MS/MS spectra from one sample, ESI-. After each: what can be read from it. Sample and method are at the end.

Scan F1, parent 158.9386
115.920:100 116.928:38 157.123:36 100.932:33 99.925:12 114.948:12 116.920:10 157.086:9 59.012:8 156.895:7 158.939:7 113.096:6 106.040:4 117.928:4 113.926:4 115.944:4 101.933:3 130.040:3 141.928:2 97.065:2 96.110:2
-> Reads as inorganic or metal-containing ion. The spectrum may be mixed. Eluted at 0.1 min. CE 24.

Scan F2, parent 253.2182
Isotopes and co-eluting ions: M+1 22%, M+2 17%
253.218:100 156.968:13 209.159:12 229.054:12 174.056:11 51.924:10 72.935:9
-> Best ion formula, uncertain: C16H29O2-. Eluted at 0.3 min. CE 24.

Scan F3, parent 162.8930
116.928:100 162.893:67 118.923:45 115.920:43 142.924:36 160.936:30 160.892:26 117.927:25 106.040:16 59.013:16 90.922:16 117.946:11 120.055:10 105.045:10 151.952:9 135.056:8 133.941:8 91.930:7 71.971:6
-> Reads as inorganic or metal-containing ion. The spectrum may be mixed. Eluted at 0.3 min. CE 24.

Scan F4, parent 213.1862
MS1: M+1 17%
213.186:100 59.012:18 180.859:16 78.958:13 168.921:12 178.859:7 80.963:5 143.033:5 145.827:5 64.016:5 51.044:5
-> Best ion formula, uncertain: C13H25O2-. A better scan would help confirm this. Eluted at 0.6 min. CE 24.

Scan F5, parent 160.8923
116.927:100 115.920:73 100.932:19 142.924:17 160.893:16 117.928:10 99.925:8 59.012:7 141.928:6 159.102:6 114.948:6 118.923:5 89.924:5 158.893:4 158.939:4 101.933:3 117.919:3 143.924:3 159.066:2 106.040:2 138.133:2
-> Reads as inorganic or metal-containing ion. The spectrum may be mixed. Eluted at 0.7 min. CE 24.

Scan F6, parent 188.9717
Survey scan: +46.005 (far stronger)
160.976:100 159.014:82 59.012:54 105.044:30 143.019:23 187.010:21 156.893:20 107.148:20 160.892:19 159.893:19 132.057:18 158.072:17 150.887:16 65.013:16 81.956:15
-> Losses from the precursor: CO to 160.976. Eluted at 0.8 min. CE 24.

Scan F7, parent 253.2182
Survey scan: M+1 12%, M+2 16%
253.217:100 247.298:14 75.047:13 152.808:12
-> Best ion formula, uncertain: C16H29O2-. Eluted at 0.8 min. CE 24.

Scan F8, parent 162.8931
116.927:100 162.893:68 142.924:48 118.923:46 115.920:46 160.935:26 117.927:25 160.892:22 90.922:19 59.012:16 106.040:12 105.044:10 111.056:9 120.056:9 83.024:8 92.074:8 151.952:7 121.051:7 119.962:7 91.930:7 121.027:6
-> Reads as inorganic or metal-containing ion. The spectrum may be mixed. Eluted at 0.8 min. CE 24.

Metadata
Species: Homo sapiens
Instrument: Thermo Q Exactive Orbitrap
Study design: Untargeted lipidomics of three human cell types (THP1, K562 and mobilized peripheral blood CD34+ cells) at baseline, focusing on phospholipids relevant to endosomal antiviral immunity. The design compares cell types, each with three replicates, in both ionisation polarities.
Sample metadata: strain: mobilized peripheral blood CD34+ cells; material: cultured cells; chromatography: Reversed phase; ACQUITY UPLC HSS T3 (150 x 2.1mm,1.8um); group: mPB-CD34+
Study: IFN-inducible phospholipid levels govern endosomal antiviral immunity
